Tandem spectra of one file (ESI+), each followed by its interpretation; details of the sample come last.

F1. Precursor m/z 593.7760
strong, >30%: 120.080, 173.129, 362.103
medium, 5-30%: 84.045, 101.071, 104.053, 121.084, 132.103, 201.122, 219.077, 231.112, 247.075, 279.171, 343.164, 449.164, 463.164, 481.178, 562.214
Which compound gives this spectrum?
Small ions: 120.080 C8H10N+, 101.071 C4H9N2O+. Possible markers: 120.080 (phenylalanine immonium). No formula scored well. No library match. RT 263 s.

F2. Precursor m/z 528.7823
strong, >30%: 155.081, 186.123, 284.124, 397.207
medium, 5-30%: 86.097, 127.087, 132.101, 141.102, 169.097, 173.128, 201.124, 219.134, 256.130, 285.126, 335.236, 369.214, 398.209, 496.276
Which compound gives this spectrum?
Small ions: 173.128 C8H17N2O2+, 155.081 C7H11N2O2+, 141.102 C7H13N2O+, 132.101 C6H14NO2+. No formula scored well. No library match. RT 222 s.

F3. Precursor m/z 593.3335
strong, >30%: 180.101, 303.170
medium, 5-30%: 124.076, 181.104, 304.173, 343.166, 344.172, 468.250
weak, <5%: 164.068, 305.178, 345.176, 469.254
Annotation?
Tentatively Urobilinogen, CCC1=C(C)C(Cc2[nH]c(Cc3[nH]c(CC4NC(=O)C(C)=C4CC)c(C)c3CCC(=O)O)c(CCC(=O)O)c2C)NC1=O (C33H44N4O6, [M+H]+). (p = 0.69). RT 318 s.
Possible structures for C33H44N4O6 [M+H]+ (probability): 0.69 Urobilinogen, CCC1=C(C)C(Cc2[nH]c(Cc3[nH]c(CC4NC(=O)C(C)=C4CC)c(C)c3CCC(=O)O)c(CCC(=O)O)c2C)NC1=O; 0.06 CCC1=C(C)C(Cc2[nH]c(Cc3[nH]c(CC4NC(=O)C(CC)=C4C)c(C)c3CCC(=O)O)c(CCC(=O)O)c2C)NC1=O; 0.25 none of these
Fragment ions: 468.250 C28H36O6+•; 344.172 C19H24N2O4+•; 343.166 C22H21N3O+•; 303.170 C17H23N2O3+; 180.101 C10H14NO2+; 124.076 C7H10NO+

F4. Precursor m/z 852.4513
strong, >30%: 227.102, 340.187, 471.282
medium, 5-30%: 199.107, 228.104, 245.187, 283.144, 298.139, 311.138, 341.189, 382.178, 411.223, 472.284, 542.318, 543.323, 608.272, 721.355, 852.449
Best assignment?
Best ion formula, uncertain: C43H62N7O11+. (p = 0.69). RT 242 s.
Fragment ions: 852.449 C43H62N7O11+ (precursor); 411.223 C19H31N4O6+; 382.178 C26H24NO2+; 340.187 C17H22N7O+; 311.138 C18H19N2O3+; 227.102 C10H15N2O4+; 199.107 C9H15N2O3+

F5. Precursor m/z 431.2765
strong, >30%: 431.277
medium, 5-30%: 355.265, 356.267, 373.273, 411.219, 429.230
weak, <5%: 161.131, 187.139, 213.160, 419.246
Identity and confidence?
Ion formula C24H40NaO5+; adduct and structure open. RT 312 s.

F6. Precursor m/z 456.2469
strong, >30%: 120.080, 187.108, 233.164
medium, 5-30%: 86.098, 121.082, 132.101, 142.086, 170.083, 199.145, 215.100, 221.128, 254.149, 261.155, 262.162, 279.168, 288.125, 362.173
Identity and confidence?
Small ions: 142.086 C7H12NO2+, 132.101 C6H14NO2+, 120.080 C8H10N+. Possible markers: 120.080 (phenylalanine immonium). No formula scored well. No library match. RT 268 s.

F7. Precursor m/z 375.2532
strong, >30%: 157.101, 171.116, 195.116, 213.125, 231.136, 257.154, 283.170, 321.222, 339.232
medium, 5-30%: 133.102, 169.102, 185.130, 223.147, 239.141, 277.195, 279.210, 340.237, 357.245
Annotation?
Ion formula C23H35O4+; adduct and structure open. Another ion of the same compound would help confirm this. RT 271 s.

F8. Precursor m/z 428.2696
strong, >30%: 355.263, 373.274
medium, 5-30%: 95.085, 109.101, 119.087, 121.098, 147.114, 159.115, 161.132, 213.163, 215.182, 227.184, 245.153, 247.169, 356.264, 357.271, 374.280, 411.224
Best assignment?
Small ions: 161.132 C12H17+, 109.101 C8H13+, 95.085 C7H11+. No formula scored well. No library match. RT 312 s.

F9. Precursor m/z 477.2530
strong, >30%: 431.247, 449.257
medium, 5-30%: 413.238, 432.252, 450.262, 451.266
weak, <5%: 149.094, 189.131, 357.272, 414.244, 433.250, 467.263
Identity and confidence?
Losses from the precursor: CO to 449.257, CH2O2 to 431.247. No formula scored well. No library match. RT 323 s.

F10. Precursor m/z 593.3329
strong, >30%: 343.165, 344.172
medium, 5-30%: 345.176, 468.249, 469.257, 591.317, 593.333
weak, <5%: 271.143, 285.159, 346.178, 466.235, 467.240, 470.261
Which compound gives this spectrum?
Likely formula C33H44N4O6 ([M+H]+, ion C33H45N4O6+). RT 246 s.

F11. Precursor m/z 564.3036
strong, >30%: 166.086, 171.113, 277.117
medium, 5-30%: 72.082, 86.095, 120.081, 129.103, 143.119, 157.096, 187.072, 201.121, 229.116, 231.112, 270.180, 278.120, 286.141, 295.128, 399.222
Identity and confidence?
Best ion formula, uncertain: C27H42N5O8+. (p = 0.80). RT 215 s.
Possible structures for C27H41N5O8 [M+H]+ (probability): 0.09 CC(C)CC(NC(=O)CN)C(=O)NC(Cc1ccccc1)C(=O)NC(CCC(=O)O)C(=O)NC(C(=O)O)C(C)C; 0.07 CCC(C)C(NC(=O)C(NC(=O)CN)C(C)C)C(=O)NC(CCC(=O)O)C(=O)NC(Cc1ccccc1)C(=O)O (in silico); 0.84 none of these
Fragment ions: 399.222 C18H31N4O6+; 295.128 C14H19N2O5+; 277.117 C14H17N2O4+; 270.180 C13H24N3O3+; 231.112 C13H15N2O2+; 229.116 C8H15N5O3+•; 171.113 C8H15N2O2+; 166.086 C9H12NO2+; 157.096 C7H13N2O2+; 129.103 C6H13N2O+; 86.095 C5H12N+

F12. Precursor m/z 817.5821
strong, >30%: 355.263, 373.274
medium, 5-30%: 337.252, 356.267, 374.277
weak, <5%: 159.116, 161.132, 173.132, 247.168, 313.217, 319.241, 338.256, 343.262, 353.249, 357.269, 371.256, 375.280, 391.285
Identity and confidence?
Ion formula C48H81O10+; adduct and structure open. RT 288 s.

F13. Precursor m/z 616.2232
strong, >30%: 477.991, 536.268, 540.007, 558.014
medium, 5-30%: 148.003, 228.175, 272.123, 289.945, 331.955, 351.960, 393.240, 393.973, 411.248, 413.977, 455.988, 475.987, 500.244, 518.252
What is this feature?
Ion formula C26H43NNaO10S2+; adduct and structure open. This scan alone may not settle the call. Much of the strong signal is not assigned to this ion. RT 229 s.

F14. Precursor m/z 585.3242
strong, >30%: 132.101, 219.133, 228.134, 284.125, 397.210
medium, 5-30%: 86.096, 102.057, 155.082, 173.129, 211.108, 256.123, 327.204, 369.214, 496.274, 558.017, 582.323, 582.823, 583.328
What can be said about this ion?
Best ion formula, uncertain: C26H45N6O9+. (p = 0.69). RT 242 s.
Fragment ions: 496.274 C23H38N5O7+ loss of C3H7NO2; 397.210 C23H29N2O4+; 369.214 C19H31NO6+•; 256.123 C20H16+•; 228.134 C10H18N3O3+; 219.133 C9H19N2O4+; 211.108 C10H15N2O3+; 173.129 C8H17N2O2+; 155.082 C7H11N2O2+; 132.101 C6H14NO2+; 86.096 C5H12N+

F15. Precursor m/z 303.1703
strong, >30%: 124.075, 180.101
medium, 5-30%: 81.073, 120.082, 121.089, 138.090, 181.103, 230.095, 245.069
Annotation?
Best ion formula, uncertain: C17H23N2O3+. (p = 0.53). RT 212 s.
Fragment ions: 180.101 C10H14NO2+; 138.090 C8H12NO+; 124.075 C7H10NO+

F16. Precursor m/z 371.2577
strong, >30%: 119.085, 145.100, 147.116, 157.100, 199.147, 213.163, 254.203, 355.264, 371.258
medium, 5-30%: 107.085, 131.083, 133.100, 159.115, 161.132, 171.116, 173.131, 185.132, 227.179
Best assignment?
Ion formula C24H35O3+; adduct and structure open. (p = 1.00). RT 273 s.
Fragment ions: 371.258 C24H35O3+ (precursor); 254.203 C19H26+•; 227.179 C17H23+; 213.163 C16H21+; 199.147 C15H19+; 185.132 C14H17+; 173.131 C13H17+; 171.116 C13H15+; 161.132 C12H17+; 157.100 C12H13+; 147.116 C11H15+; 145.100 C11H13+; 133.100 C10H13+; 119.085 C9H11+; 107.085 C8H11+

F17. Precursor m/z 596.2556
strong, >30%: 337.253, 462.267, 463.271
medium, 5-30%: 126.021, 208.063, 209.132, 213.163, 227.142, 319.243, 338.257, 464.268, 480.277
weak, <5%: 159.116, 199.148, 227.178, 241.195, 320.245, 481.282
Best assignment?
Tentatively 3-Sulfocholyltaurine, CC(CCC(=O)NCCS(=O)(=O)O)C1CCC2C3C(O)CC4CC(OS(=O)(=O)O)CCC4(C)C3CC(O)C12C or a related isomer (C26H45NO10S2, [M+H]+). (p = 0.53). RT 233 s.
Possible structures for C26H45NO10S2 [M+H]+ (probability): 0.40 3-Sulfocholyltaurine, CC(CCC(=O)NCCS(=O)(=O)O)C1CCC2C3C(O)CC4CC(OS(=O)(=O)O)CCC4(C)C3CC(O)C12C; 0.13 CC(CCC(=O)NCCS(=O)(=O)O)C1CCC2C3C(OS(=O)(=O)O)CC4CC(O)CCC4(C)C3CC(O)C12C; 0.06 CC(CCC(=O)NCCS(=O)(=O)O)C1CCC2C3C(OS(=O)(=O)O)C(O)C4CC(O)CCC4(C)C3CCC12C; 0.41 none of these
Fragment ions: 480.277 C22H42NO10+; 462.267 C22H40NO9+; 337.253 C24H33O+; 227.178 C17H23+; 227.142 C16H19O+; 213.163 C16H21+; 209.132 C16H17+; 208.063 C7H14NO4S+; 199.148 C15H19+; 126.021 C2H8NO3S+

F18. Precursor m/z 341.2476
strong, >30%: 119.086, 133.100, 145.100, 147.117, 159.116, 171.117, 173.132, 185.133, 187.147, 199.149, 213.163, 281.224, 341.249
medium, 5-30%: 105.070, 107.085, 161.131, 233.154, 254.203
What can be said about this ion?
Formula candidates: C23H33O2+ 0.90. Assuming C23H33O2+: fragment formulas: 213.163 C16H21+, 187.147 C14H19+, 185.133 C14H17+, 173.132 C13H17+, 171.117 C13H15+, 159.116 C12H15+, 147.117 C11H15+, 145.100 C11H13+, 133.100 C10H13+, 119.086 C9H11+, 107.085 C8H11+, 105.070 C8H9+. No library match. RT 291 s.

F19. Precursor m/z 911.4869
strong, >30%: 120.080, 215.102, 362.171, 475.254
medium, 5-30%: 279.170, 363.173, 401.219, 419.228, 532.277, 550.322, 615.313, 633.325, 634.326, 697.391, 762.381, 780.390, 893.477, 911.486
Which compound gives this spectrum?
Likely formula C45H66N8O12 ([M+H]+, ion C45H67N8O12+). (p = 0.73). RT 268 s.
Fragment ions: 911.486 C45H67N8O12+ (precursor); 893.477 C45H65N8O11+ loss of H2O; 634.326 C27H48N5O12+; 401.219 C22H25N8+; 362.171 C19H20N7O+; 279.170 C15H23N2O3+; 215.102 C9H15N2O4+; 120.080 C8H10N+

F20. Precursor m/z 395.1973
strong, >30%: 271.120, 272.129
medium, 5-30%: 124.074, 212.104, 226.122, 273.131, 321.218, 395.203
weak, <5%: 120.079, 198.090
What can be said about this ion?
Best ion formula, uncertain: C23H27N2O4+. (p = 0.81). RT 275 s.
Fragment ions: 271.120 C16H17NO3+•; 226.122 C15H16NO+; 212.104 C11H16O4+•

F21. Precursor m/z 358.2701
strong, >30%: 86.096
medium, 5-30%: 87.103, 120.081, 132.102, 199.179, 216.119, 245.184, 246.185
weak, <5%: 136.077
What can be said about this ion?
Likely formula C18H35N3O4 ([M+H]+, ion C18H36N3O4+). (p = 0.96). RT 209 s.
Possible structures for C18H35N3O4 [M+H]+ (probability): 0.15 Leu-leu-leu, CC(C)CC(N)C(=O)NC(CC(C)C)C(=O)NC(CC(C)C)C(=O)O; 0.04 Ile-Ile-Ile, CCC(C)C(N)C(=O)NC(C(=O)NC(C(=O)O)C(C)CC)C(C)CC; 0.81 none of these
Fragment ions: 246.185 C16H24NO+; 245.184 C12H25N2O3+; 199.179 C11H23N2O+; 132.102 C6H14NO2+; 120.081 C8H10N+; 86.096 C5H12N+

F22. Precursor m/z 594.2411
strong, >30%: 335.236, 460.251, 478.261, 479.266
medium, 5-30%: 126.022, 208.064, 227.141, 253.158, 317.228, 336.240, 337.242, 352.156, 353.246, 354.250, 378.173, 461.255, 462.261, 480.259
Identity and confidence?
Likely formula C26H43NO10S2 ([M+H]+, ion C26H44NO10S2+). RT 227 s.

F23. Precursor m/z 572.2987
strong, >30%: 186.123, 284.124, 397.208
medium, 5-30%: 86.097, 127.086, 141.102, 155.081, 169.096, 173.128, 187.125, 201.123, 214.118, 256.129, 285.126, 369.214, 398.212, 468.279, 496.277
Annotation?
Small ions: 173.128 C8H17N2O2+, 155.081 C7H11N2O2+, 141.102 C7H13N2O+, 127.086 C6H11N2O+, 86.097 C5H12N+. Possible markers: 86.097 (leucine or isoleucine immonium). No formula scored well. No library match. RT 217 s.

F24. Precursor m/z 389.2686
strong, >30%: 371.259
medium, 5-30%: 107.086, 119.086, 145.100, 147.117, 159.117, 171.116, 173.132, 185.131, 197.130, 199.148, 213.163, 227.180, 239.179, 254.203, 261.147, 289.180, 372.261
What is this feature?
Likely formula C24H40O6 ([M+H-2H2O]+, ion C24H37O4+). (p = 0.84). RT 273 s.
Possible structures for C24H40O6 [M+H-2H2O]+ (probability): 0.45 alpha-Phocaecholic acid, CC(CC(O)C(=O)O)C1CCC2C3C(O)CC4CC(O)CCC4(C)C3CC(O)C12C; 0.04 CC(CC(O)C(=O)O)C1CC(O)C2C3C(O)CC4CC(O)CCC4(C)C3CCC12C; 0.51 none of these
Fragment ions: 261.147 C16H21O3+; 254.203 C19H26+•; 239.179 C18H23+; 227.180 C17H23+; 213.163 C16H21+; 199.148 C15H19+; 185.131 C14H17+; 173.132 C13H17+; 171.116 C13H15+; 159.117 C12H15+; 147.117 C11H15+; 145.100 C11H13+; 119.086 C9H11+; 107.086 C8H11+

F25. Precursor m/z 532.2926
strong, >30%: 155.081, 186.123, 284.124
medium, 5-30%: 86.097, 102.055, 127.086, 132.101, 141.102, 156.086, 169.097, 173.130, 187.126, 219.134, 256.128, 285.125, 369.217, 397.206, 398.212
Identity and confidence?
Ion formula C26H46NO8S+; adduct and structure open. This scan alone may not settle the call. RT 223 s.

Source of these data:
Species: Mus musculus
MS platform: impact
Preparation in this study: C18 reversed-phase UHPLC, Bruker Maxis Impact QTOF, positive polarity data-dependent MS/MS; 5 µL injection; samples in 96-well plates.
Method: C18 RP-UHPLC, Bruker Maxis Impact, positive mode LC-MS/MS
Tags: GNPS, Metabolomics, mus musculus
